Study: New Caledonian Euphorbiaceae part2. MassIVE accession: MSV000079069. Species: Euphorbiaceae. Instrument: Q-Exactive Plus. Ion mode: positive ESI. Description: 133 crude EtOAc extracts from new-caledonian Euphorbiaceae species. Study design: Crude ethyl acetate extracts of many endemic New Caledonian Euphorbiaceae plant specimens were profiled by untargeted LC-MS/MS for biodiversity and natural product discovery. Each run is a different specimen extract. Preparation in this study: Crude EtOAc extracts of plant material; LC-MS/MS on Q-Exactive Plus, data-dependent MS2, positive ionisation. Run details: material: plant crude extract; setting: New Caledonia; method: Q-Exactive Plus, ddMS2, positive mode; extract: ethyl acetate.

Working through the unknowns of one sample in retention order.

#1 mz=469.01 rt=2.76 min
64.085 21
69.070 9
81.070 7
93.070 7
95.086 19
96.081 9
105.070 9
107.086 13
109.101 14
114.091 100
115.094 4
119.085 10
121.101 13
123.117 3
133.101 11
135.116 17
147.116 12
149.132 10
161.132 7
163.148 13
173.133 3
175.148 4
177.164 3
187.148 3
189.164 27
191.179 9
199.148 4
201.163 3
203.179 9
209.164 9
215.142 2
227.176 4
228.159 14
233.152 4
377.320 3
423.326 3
Fragments with one fitting formula: 149.132 C11H17+, 133.101 C10H13+, 119.085 C9H11+, 114.091 C6H12NO+, 109.101 C8H13+, 107.086 C8H11+, 105.070 C8H9+, 96.081 C6H10N+, 95.086 C7H11+, 93.070 C7H9+, 81.070 C6H9+, 69.070 C5H9+.

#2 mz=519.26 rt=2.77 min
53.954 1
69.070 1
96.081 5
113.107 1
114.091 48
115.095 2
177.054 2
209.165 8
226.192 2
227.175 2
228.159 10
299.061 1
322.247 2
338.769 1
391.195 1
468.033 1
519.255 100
Fragments with one fitting formula: 114.091 C6H12NO+, 96.081 C6H10N+.

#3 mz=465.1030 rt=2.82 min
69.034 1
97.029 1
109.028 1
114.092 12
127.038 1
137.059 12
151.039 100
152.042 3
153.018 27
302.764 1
Fragments with one fitting formula: 151.039 C8H7O3+, 114.092 C6H12NO+.

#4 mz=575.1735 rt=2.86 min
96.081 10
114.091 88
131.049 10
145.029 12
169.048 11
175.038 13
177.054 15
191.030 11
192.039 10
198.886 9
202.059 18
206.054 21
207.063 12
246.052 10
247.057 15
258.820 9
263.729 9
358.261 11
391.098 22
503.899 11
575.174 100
Fragments with one fitting formula: 114.091 C6H12NO+, 96.081 C6H10N+.

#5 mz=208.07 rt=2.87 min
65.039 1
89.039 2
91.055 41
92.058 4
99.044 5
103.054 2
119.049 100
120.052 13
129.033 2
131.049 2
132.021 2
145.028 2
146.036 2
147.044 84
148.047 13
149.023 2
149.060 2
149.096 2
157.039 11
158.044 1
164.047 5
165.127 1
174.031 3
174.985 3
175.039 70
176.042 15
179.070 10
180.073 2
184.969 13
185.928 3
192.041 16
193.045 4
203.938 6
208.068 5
No confident match or formula.

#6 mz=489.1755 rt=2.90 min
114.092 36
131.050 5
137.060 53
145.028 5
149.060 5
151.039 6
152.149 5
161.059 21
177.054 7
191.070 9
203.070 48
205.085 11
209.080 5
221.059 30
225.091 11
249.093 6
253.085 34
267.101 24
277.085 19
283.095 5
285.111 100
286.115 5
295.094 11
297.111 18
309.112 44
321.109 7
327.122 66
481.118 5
Fragments with one fitting formula: 114.092 C6H12NO+.

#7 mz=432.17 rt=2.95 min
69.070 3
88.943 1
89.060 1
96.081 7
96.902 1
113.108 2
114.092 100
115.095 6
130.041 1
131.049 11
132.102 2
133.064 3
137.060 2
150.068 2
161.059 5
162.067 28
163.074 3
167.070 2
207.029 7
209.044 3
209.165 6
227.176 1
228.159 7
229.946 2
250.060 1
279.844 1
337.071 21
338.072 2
Fragments with one fitting formula: 114.092 C6H12NO+, 96.081 C6H10N+.

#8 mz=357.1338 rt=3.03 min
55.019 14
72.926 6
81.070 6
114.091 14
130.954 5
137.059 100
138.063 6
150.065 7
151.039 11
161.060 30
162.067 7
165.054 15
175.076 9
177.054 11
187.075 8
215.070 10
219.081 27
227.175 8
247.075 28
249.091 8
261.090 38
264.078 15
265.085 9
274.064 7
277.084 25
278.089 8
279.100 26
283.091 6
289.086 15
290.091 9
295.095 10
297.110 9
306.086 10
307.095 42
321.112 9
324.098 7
Fragments with one fitting formula: 151.039 C8H7O3+, 114.091 C6H12NO+, 81.070 C6H9+.
